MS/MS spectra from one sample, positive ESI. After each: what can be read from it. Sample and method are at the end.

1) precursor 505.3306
over 10%	74.0059 [C2H4NS+] 104.1072 [C5H14NO+] 107.0169 [C3H7O2S+] 132.1016 [C6H14NO2+] 133.0324 [C5H9O2S+] 136.0624 [C7H8N2O+•] 153.0419 [C7H7NO3+•] 179.0381 [C6H11O4S+] 256.2636 [C16H34NO+] 257.2672 388.2888 [C21H42NO3S+] 416.2831 [C22H42NO4S+ loss of C3H7NO2]
up to 10%	398.2739 [C22H40NO3S+] 417.2864
Assignment: C25H49N2O6S+; most likely C25H48N2O6S as [M+H]+. No structure assigned. RT = 13.6 min.
Structure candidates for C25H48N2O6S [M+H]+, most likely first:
CCCCCCCCCCCCCCCC(=O)NC(CSCC(O)CO)C(=O)NC(C)C(=O)O (in silico), p=0.15
not listed, p=0.85

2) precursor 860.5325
over 10%	86.0600 [C4H8NO+] 114.0550 [C5H8NO2+] 128.0710 [C6H10NO2+] 131.0818 [C5H11N2O2+] 145.0975 [C6H13N2O2+] 191.1028 260.1246 278.1352 369.3116 [C21H41N2O3+] 370.3144 450.2191 860.5312 [C40H74N7O13+ precursor]
up to 10%	173.0926 [C7H13N2O3+] 232.1303
Assignment: C40H74N7O13+; most likely C40H73N7O13 as [M+H]+. No structure assigned. RT = 12.2 min.
Structure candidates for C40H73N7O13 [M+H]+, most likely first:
CCCCCCCCCCCCCCCC(=O)NC(CCCN(O)C(C)=O)C(=O)NC(CCCN(O)C(C)=O)C(=O)NC(CO)C(=O)NC(CCCN(O)C(C)=O)C(=O)O (in silico), p=0.20
not listed, p=0.80

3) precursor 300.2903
over 10%	95.0857 [C7H11+] 282.2792 [C18H36NO+ loss of H2O] 283.2630 [C18H35O2+ loss of NH3] 300.2902 [C18H38NO2+ precursor]
up to 10%	71.0856 [C5H11+] 81.0708 [C6H9+] 83.0863 [C6H11+] 85.1018 [C6H13+] 109.1019 [C8H13+] 121.1012 [C9H13+] 123.1173 [C9H15+] 177.1646 195.1750 284.2665
Assignment: [M+H]+ of C18H37NO2; probably Palmitoylethanolamide, CCCCCCCCCCCCCCCC(=O)NCCO or a near isomer. RT = 14.6 min.
Structure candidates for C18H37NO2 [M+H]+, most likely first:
Palmitoylethanolamide, CCCCCCCCCCCCCCCC(=O)NCCO, p=0.74
2-aminoethyl hexadecanoate, CCCCCCCCCCCCCCCC(=O)OCCN, p=0.04
not listed, p=0.22

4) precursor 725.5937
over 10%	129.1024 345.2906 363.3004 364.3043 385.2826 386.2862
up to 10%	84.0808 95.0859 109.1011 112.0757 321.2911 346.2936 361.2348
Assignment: Possibly a dimer of the ion at 363.3004. Low-mass fragments fit 84.0808 C5H10N+. Formula candidates: C42H82N2O5P+, score 0.13. RT = 14.5 min

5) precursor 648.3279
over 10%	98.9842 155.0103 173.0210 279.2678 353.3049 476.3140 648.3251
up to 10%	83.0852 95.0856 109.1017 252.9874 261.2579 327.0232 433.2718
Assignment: Low-mass fragments fit 109.1017 C8H13+, 95.0856 C7H11+, 83.0852 C6H11+. RT = 11.9 min

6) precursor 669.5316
over 10%	129.1027 [C6H13N2O+] 317.2594 [C20H33N2O+] 335.2697 [C20H35N2O2+] 336.2733
up to 10%	84.0810 [C5H10N+] 95.0860 [C7H11+] 112.0761 [C6H10NO+] 207.1752 [C14H23O+] 318.2635
Assignment: Tentative composition C40H69N4O4+. RT = 13.0 min

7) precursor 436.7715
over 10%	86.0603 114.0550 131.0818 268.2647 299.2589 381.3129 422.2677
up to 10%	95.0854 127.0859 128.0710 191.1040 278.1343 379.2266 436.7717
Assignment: Low-mass fragments fit 114.0550 C5H8NO2+, 95.0854 C7H11+, 86.0603 C4H8NO+. RT = 12.1 min

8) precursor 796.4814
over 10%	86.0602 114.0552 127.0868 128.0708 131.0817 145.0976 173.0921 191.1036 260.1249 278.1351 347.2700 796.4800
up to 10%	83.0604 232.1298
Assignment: Low-mass fragments fit 114.0552 C5H8NO2+, 86.0602 C4H8NO+, 83.0604 C4H7N2+. RT = 12.0 min

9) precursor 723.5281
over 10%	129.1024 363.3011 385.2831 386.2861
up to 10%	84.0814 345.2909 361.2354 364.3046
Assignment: Formula candidates: C37H76N2O9P+, score 0.11. RT = 14.5 min

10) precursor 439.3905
over 10%	83.0860 [C6H11+] 380.3178 [C23H42NO3+ loss of C3H9N] 439.3886 [C26H51N2O3+ precursor]
up to 10%	81.0703 [C6H9+] 95.0862 [C7H11+] 97.1013 [C7H13+] 116.0715 [C5H10NO2+] 121.1011 [C9H13+] 265.2538 [C18H33O+] 381.3204
Assignment: Tentative composition C26H51N2O3+. RT = 14.2 min

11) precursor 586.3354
over 10%	86.0599 [C4H8NO+] 122.0609 [C7H8NO+] 131.0817 140.0713 [C7H10NO2+] 158.0813 [C7H12NO3+] 176.0928 [C7H14NO4+] 191.1039 220.0371 [C7H11NO5P+] 313.2739 [C19H37O3+] 314.2773 532.3024 [C26H47NO8P+ loss of 3 H2O] 533.3080 586.3328 [C26H53NO11P+ precursor]
up to 10%	114.0553 [C5H8NO2+]
Assignment: C26H53NO11P+; most likely C26H52NO11P as [M+H]+. No structure assigned. RT = 12.5 min

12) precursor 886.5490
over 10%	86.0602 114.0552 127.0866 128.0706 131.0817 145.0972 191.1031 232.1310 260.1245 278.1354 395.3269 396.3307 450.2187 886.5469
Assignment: Low-mass fragments fit 114.0552 C5H8NO2+, 86.0602 C4H8NO+. RT = 12.6 min

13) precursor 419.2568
over 10%	95.0859 [C7H11+] 98.9845 [H4O4P+] 155.0111 [C3H8O5P+] 265.2538 [C18H33O+]
up to 10%	81.0701 [C6H9+] 83.0854 [C6H11+] 93.0701 [C7H9+] 97.1011 [C7H13+] 109.1020 [C8H13+] 121.1013 [C9H13+] 247.2438 [C18H31+] 266.2571 419.2538 [C21H40O6P+ precursor]
Assignment: The ion is C21H40O6P+. RT = 13.5 min

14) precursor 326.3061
over 10%	83.0855 [C6H11+] 95.0856 [C7H11+] 326.3054 [C20H40NO2+ precursor]
up to 10%	67.0553 [C5H7+] 69.0697 [C5H9+] 79.0545 [C6H7+] 81.0701 [C6H9+] 93.0700 [C7H9+] 97.1021 [C7H13+] 109.1018 [C8H13+] 121.1023 [C9H13+] 135.1171 [C10H15+] 308.2947 [C20H38NO+ loss of H2O] 309.2798 [C20H37O2+ loss of NH3]
Assignment: Tentatively the lipid NAE 18:1 (C20H39NO2, [M+H]+). RT = 15.0 min

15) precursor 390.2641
over 10%	123.0442 [C7H7O2+] 136.0761 [C8H10NO+] 165.0549 [C9H9O3+] 182.0817 [C9H12NO3+] 390.2623 [C23H36NO4+ precursor]
up to 10%	83.0856 [C6H11+] 91.0546 [C7H7+] 95.0852 [C7H11+] 119.0492 [C8H7O+] 121.1011 [C9H13+] 137.0797 147.0442 [C9H7O2+] 155.0105 183.0853
Assignment: Tentatively the lipid FA 14:1 amide of tyrosine (C23H35NO4, [M+H]+). RT = 12.7 min

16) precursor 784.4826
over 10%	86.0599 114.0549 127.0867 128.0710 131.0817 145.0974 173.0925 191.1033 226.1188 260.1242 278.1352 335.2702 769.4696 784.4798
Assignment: Low-mass fragments fit 114.0549 C5H8NO2+, 86.0599 C4H8NO+. RT = 12.1 min

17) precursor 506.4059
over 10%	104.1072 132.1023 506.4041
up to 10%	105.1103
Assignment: Low-mass fragments fit 104.1072 C5H14NO+. Often a marker: 104.1072 (choline); isomers are possible. Formula candidates: C27H56NO7+, score 0.58. RT = 13.5 min

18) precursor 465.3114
over 10%	144.0811 [C10H10N+] 145.0843 220.1703 [C14H22NO+] 238.1813 [C14H24NO2+] 381.2534 [C24H33N2O2+ loss of C5H8O] 465.3098 [C29H41N2O3+ precursor]
up to 10%	81.0333 [C5H5O+] 85.0651 [C5H9O+] 228.1378 [C15H18NO+] 237.1391 [C16H17N2+] 363.2425 [C24H31N2O+]
Assignment: Tentative composition C29H41N2O3+. RT = 15.1 min

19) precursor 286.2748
over 10%	95.0852 [C7H11+] 268.2642 [C17H34NO+ loss of H2O] 269.2471 [C17H33O2+ loss of NH3] 286.2749 [C17H36NO2+ precursor]
up to 10%	71.0852 [C5H11+] 81.0699 [C6H9+] 85.1011 [C6H13+]
Assignment: [M+H]+ of C17H35NO2; probably Pentadecanoyl Ethanolamide, CCCCCCCCCCCCCCC(=O)NCCO or a near isomer. Class: Organonitrogen compounds. RT = 13.6 min.
Structure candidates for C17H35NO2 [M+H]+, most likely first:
Pentadecanoyl Ethanolamide, CCCCCCCCCCCCCCC(=O)NCCO, p=0.12
not listed, p=0.88

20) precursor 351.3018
over 10%	84.0810 [C5H10N+] 129.1027 [C6H13N2O+] 351.3011 [C21H39N2O2+ precursor]
up to 10%	95.0870 130.1053
Assignment: The ion is C21H39N2O2+. This scan alone may not settle the call. RT = 13.9 min

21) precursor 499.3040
over 10%	98.9842 [H4O4P+] 155.0112 [C3H8O5P+] 327.2895 [C20H39O3+] 328.2939
up to 10%	84.0812 85.1016 [C6H13+] 95.0854 [C7H11+] 97.1010 [C7H13+] 130.0863 173.0212 [C3H10O6P+] 463.2815 [C23H44O7P+ loss of 2 H2O]
Assignment: Tentatively the lipid LPG 17:0 (C23H47O9P, [M+H]+). RT = 12.9 min

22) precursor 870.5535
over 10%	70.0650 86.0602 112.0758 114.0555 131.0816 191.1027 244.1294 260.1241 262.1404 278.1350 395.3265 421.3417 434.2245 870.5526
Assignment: Low-mass fragments fit 114.0555 C5H8NO2+, 86.0602 C4H8NO+, 70.0650 C4H8N+. Often a marker: 70.0650 (proline immonium); isomers are possible. RT = 12.5 min

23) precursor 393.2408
over 10%	98.9842 [H4O4P+] 155.0108 [C3H8O5P+] 239.2376 [C16H31O+]
up to 10%	71.0850 [C5H11+] 81.0699 83.0856 [C6H11+] 85.1015 [C6H13+] 95.0859 [C7H11+] 97.1007 109.1014 [C8H13+] 123.1180 393.2405 [C19H38O6P+ precursor]
Assignment: Tentative composition C19H38O6P+. RT = 13.2 min.
Structure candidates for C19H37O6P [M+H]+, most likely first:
CPA(16:0/0:0), CCCCCCCCCCCCCCCC(=O)OCC1COP(=O)(O)O1, p=0.44
not listed, p=0.56

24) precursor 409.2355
over 10%	81.0696 [C6H9+] 83.0856 [C6H11+] 95.0854 [C7H11+] 98.9843 [H4O4P+] 121.1014 [C9H13+] 155.0107 [C3H8O5P+] 237.2220 [C16H29O+] 311.2582 [C19H35O3+ loss of H3PO4] 312.2621 391.2243 [C19H36O6P+ loss of H2O]
up to 10%	135.1167 [C10H15+] 173.0212 [C3H10O6P+] 238.2255 392.2291
Assignment: Tentatively the lipid LPA 16:1 (C19H37O7P, [M+H]+). RT = 12.4 min

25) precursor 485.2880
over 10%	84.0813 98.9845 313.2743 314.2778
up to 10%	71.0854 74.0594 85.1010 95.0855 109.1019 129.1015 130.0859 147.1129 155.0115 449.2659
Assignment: Low-mass fragments fit 109.1019 C8H13+, 95.0855 C7H11+, 85.1010 C6H13+, 84.0813 C5H10N+, 74.0594 C3H8NO+, 71.0854 C5H11+. RT = 12.4 min

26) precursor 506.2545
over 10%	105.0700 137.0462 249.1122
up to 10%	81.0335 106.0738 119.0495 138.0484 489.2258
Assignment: Low-mass fragments fit 105.0700 C8H9+. RT = 15.2 min

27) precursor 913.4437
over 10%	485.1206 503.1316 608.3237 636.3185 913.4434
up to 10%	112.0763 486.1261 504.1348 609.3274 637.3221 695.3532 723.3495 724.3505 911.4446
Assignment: Low-mass fragments fit 112.0763 C6H10NO+. RT = 12.8 min

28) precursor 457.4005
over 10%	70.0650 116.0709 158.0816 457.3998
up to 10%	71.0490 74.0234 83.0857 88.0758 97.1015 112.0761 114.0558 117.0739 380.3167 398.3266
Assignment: Low-mass fragments fit 116.0709 C5H10NO2+, 114.0558 C5H8NO2+, 97.1015 C7H13+, 88.0758 C4H10NO+, 83.0857 C6H11+, 74.0234 C2H4NO2+, 70.0650 C4H8N+. Often a marker: 70.0650 (proline immonium); isomers are possible. Formula candidates: C26H53N2O4+, score 0.46. RT = 13.0 min

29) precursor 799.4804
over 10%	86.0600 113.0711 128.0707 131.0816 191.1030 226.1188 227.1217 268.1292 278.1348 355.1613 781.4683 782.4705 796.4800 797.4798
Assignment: Neutral losses: H2O to 781.4683. Low-mass fragments fit 113.0711 C5H9N2O+, 86.0600 C4H8NO+. RT = 11.9 min

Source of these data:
Sample origin: Vibrio coralliilyticus
Mass spectrometer: impact II
Sample metadata: extract: fresh (wet) material; material: bacterial culture from coral isolate
MassIVE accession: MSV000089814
